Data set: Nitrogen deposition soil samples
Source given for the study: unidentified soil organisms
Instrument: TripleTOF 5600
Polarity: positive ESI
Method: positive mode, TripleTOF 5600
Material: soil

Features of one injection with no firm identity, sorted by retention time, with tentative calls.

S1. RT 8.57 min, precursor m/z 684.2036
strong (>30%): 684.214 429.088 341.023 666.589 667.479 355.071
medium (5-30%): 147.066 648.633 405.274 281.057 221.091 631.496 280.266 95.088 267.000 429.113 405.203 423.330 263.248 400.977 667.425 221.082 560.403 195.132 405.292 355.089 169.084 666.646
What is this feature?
Formula: undetermined. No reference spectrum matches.

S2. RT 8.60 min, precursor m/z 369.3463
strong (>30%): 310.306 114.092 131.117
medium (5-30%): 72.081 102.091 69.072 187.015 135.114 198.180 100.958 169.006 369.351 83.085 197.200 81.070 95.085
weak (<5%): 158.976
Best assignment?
Small ions: 83.085 C6H11+, 81.070 C6H9+, 72.081 C4H10N+, 69.072 C5H9+. Formula: undetermined. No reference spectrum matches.

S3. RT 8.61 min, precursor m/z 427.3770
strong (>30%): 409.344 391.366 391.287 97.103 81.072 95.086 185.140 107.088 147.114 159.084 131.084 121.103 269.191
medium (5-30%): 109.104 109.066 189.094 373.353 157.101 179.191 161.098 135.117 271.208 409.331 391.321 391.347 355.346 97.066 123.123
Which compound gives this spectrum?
Small ions: 121.103 C9H13+, 109.066 C7H9O+, 97.103 C7H13+, 95.086 C7H11+, 81.072 C6H9+. Formula: undetermined. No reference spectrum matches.

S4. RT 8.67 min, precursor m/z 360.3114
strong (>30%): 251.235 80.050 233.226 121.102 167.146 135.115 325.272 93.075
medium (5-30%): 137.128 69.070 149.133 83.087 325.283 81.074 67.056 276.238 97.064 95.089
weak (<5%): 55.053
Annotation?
Ion formula C20H42NO4+; adduct and structure open.

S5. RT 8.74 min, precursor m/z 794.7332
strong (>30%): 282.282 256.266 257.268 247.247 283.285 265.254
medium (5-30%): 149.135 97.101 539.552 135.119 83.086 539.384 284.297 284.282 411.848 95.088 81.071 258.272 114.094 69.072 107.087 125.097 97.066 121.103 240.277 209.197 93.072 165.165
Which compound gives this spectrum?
Small ions: 165.165 C12H21+, 135.119 C10H15+, 107.087 C8H11+, 97.101 C7H13+, 83.086 C6H11+, 81.071 C6H9+. Formula: undetermined. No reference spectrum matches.

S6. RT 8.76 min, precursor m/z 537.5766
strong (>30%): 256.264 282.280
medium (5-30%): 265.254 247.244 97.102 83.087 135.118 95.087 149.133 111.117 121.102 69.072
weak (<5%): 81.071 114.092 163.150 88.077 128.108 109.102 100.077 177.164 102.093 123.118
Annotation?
Small ions: 149.133 C11H17+, 135.118 C10H15+, 121.102 C9H13+, 111.117 C8H15+, 97.102 C7H13+, 95.087 C7H11+, 83.087 C6H11+. Ranked ion formulas (unconfirmed): C35H73N2O+ (96% of fragment height). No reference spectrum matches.

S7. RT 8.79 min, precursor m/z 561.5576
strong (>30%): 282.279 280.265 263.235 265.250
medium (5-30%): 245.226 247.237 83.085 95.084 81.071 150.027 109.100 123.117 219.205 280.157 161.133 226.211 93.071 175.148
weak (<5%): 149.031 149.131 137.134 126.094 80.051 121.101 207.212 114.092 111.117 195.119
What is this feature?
Small ions: 161.133 C12H17+, 93.071 C7H9+, 83.085 C6H11+, 81.071 C6H9+. Formula: undetermined. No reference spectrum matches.

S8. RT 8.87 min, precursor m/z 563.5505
strong (>30%): 282.277 247.240 [C13H31N2O2+] 265.250 149.132 [C11H17+] 135.116 [C10H15+]
medium (5-30%): 163.147 [C12H19+] 121.101 [C9H13+] 95.086 [C7H11+] 114.091 [C6H12NO+] 97.100 [C7H13+] 109.101 [C8H13+] 83.086 [C6H11+] 177.163 [C13H21+] 81.070 [C6H9+] 128.107 [C7H14NO+] 111.115 100.076 [C5H10NO+] 123.116 [C9H15+] 191.178 [C14H23+] 142.122 [C8H16NO+] 69.071 [C5H9+] 107.086 [C8H11+] 139.112 [C9H15O+] 156.137 [C9H18NO+] 125.097 [C8H13O+] 165.163 [C12H21+] 151.148 [C11H19+] 137.132 [C10H17+]
Which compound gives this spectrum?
Ion formula C36H71N2O2+; adduct and structure open. Likely class: Fatty Acyls.
